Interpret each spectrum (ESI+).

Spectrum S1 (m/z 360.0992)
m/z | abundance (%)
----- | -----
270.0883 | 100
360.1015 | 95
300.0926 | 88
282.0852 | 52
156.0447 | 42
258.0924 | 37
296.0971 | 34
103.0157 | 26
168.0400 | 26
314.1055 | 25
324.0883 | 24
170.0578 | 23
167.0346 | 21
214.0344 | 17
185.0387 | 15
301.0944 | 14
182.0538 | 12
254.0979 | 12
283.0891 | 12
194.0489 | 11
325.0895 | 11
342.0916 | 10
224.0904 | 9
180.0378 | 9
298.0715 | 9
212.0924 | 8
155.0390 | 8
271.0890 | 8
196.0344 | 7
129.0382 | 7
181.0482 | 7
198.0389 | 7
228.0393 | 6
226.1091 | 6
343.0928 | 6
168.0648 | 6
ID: Unknown. Elutes at 3.2 min.

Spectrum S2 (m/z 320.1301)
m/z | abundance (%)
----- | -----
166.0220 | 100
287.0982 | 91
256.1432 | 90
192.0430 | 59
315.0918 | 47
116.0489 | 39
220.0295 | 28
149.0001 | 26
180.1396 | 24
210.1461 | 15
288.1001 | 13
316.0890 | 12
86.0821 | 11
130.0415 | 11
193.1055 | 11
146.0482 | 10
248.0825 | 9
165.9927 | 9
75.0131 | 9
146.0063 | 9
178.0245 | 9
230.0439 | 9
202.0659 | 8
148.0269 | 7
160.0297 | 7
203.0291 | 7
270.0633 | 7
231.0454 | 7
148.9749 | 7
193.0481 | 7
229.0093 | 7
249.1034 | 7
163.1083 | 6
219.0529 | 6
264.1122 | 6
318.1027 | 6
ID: By mass alone: 166.0220 C6H4N3O3+, 116.0489 C8H6N+. Elutes at 3.3 min.

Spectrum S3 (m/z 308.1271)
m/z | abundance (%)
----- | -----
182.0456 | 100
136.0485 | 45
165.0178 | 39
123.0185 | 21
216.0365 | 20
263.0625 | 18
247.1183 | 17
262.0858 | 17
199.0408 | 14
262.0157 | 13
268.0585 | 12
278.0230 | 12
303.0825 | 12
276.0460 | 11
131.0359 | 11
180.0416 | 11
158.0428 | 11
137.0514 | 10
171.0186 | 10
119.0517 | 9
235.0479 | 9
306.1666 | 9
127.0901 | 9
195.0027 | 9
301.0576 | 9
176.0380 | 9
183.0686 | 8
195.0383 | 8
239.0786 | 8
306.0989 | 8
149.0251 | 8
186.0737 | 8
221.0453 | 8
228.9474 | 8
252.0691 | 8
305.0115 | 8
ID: Best ion formula, uncertain: C17H19NNaO3+. This ion alone may not settle the call. Elutes at 3.3 min.

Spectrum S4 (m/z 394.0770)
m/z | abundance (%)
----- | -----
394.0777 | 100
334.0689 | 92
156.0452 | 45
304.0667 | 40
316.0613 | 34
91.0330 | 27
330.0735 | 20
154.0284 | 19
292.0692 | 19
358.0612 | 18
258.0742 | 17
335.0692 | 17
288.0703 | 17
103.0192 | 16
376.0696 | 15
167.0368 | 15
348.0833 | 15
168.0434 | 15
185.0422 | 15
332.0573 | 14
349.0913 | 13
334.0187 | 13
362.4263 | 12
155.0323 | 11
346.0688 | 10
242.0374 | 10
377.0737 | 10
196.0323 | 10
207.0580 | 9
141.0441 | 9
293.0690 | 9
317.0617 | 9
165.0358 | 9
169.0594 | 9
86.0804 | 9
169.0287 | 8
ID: Mass differences fit CH4S to 346.0688. Ranked ion formulas (unconfirmed): C21H11F3N3O2+ 0.41. Elutes at 3.2 min.

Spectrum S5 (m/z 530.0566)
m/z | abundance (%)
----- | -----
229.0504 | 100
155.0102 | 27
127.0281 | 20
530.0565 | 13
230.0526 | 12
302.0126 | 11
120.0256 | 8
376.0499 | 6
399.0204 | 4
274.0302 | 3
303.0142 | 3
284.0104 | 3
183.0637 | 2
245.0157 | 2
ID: Ranked ion formulas (unconfirmed): C15H22N3O14P2+ 0.26. Elutes at 2.7 min.

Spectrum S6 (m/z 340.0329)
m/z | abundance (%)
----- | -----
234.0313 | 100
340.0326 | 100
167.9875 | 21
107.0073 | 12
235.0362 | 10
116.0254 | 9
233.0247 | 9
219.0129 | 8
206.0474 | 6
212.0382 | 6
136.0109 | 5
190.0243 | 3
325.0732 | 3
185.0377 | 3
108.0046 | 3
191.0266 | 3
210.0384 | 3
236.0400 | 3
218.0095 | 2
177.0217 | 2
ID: No confident match or formula. Elutes at 2.9 min.

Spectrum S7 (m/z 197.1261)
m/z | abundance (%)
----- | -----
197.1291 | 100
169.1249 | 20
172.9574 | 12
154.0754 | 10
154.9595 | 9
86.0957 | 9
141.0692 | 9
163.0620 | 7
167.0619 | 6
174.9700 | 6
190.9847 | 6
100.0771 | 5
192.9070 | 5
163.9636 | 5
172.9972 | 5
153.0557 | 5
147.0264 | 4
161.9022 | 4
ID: By mass alone: 86.0957 C5H12N+. Elutes at 5.3 min.

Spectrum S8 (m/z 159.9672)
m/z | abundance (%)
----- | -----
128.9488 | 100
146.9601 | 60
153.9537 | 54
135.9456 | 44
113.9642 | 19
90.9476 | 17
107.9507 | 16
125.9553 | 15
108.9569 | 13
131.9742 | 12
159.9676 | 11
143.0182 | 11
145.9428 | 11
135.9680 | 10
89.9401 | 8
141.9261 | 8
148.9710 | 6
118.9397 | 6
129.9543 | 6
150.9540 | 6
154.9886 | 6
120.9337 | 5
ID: Likely inorganic or metal-containing ion. Elutes at 13.0 min.

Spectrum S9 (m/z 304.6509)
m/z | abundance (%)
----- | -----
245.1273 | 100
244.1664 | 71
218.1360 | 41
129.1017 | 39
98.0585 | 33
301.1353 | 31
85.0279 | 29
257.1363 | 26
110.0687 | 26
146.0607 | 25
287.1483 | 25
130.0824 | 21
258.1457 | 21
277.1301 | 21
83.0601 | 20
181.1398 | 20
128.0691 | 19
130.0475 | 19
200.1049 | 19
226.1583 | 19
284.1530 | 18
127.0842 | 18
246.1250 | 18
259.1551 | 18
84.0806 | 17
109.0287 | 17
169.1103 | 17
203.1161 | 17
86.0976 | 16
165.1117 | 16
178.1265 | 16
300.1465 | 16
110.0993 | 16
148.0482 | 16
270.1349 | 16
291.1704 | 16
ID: By mass alone: 85.0279 C4H5O2+, 84.0806 C5H10N+, 83.0601 C4H7N2+. Elutes at 1.1 min.

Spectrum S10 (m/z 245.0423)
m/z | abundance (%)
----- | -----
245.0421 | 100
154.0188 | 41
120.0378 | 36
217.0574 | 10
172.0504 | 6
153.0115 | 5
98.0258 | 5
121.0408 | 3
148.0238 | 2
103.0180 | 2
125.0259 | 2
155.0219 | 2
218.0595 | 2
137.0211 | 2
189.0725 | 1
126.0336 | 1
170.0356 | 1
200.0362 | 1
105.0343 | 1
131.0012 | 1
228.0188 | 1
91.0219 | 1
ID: Ranked ion formulas (unconfirmed): C11H8F3O3+ 0.08. Elutes at 2.5 min.

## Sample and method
Source given for the study: Escherichia coli
Mass spectrometer: maXis 4G
Extract: solid-phase extraction, methanol eluate
Medium: tryptic soy broth
Material: culture supernatant
Title: AMG Bloom Attack
